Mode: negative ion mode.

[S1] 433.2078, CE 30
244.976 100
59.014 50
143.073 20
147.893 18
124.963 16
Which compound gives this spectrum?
Ion formula probably C20H33O10-. This scan alone may not settle the call. Some main peaks are unassigned, so the spectrum may be mixed. The spectrum may be mixed. Observed at 20.7 min.

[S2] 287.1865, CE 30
59.014 100 C2H3O2-
227.973 18
203.973 10
228.981 5
185.962 4
Annotation?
Ion formula probably C15H27O5-. This ion alone may not settle the call. The spectrum may be mixed. Observed at 20.7 min.

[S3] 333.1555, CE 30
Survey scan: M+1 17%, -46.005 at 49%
59.014 100 C2H3O2-
143.072 33 C7H11O3-
278.899 28
281.179 27
Identity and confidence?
Ion formula probably C15H25O8-. Observed at 20.7 min.

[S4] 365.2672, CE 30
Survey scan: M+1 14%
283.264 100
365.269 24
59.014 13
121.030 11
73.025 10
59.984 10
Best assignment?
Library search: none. Candidate ion formulas, none certain: C20H36F3O2- 0.19. Observed at 20.7 min.

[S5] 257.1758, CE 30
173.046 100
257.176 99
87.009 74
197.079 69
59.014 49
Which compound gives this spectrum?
Ion formula probably C14H25O4-. The spectrum may be mixed. Observed at 20.7 min.

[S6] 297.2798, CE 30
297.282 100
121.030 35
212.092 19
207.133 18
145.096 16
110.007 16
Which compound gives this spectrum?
Ion formula probably C19H37O2-. This scan alone may not settle the call. The spectrum may be mixed. Observed at 20.7 min.

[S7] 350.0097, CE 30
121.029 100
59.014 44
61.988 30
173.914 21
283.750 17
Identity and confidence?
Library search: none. Candidate ion formulas, none certain: C16H7F3NO3S- 0.11. Observed at 20.7 min.

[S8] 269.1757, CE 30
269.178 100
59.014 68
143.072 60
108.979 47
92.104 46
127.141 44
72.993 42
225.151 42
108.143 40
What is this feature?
The ion is C15H25O4-. The spectrum may be mixed. Observed at 20.7 min.

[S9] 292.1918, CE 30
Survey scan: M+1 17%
61.988 100
59.014 56 C2H3O2-
193.161 56
248.204 56
244.005 19
126.925 19
223.232 18
263.166 17 C16H23O3-
What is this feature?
The ion is C17H26NO3-. This scan alone may not settle the call. Observed at 20.7 min.

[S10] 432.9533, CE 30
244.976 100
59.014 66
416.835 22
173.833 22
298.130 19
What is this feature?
Reads as inorganic or metal-containing ion. The spectrum may be mixed. Observed at 20.7 min.

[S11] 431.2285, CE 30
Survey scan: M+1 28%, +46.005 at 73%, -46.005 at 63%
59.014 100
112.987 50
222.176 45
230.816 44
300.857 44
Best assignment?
Ion formula probably C21H35O9-. This scan alone may not settle the call. Observed at 20.7 min.

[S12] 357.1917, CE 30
59.014 100 C2H3O2-
65.019 45
87.009 43 C3H3O3-
68.917 41
What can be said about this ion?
Ion formula probably C18H29O7-. The spectrum may be mixed. Observed at 20.7 min.

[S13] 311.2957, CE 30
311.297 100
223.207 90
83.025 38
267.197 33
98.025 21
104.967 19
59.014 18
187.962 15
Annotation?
Ion C20H39O2-, likely [M-H]- of C20H40O2; structure open. The spectrum may be mixed. Observed at 20.7 min.

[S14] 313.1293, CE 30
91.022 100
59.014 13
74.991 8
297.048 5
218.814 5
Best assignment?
Ion formula probably C15H21O7-. This ion alone may not settle the call. Some main peaks are unassigned, so the spectrum may be mixed. The spectrum may be mixed. Observed at 20.7 min.

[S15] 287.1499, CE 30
59.014 100 C2H3O2-
227.973 18
203.973 11
185.963 5
228.982 4
Which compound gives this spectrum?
Ion formula probably C14H23O6-. The spectrum may be mixed. Observed at 20.7 min.

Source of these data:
Organism: Caenorhabditis elegans
Instrument: Thermo Orbitrap ID-X Tribrid
Study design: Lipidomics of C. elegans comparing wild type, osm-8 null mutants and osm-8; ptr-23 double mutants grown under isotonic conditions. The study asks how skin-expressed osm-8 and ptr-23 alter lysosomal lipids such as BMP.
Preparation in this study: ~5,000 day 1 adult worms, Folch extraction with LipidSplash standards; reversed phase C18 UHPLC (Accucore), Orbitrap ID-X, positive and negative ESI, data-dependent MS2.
Genotype: osm-8(dr170) mutant
Time: day 1 adult
Material: whole worms (day 1 adults)
Medium: NGM plates with OP50, 51 mM NaCl
Method: negative mode lipidomics, C18
Dataset: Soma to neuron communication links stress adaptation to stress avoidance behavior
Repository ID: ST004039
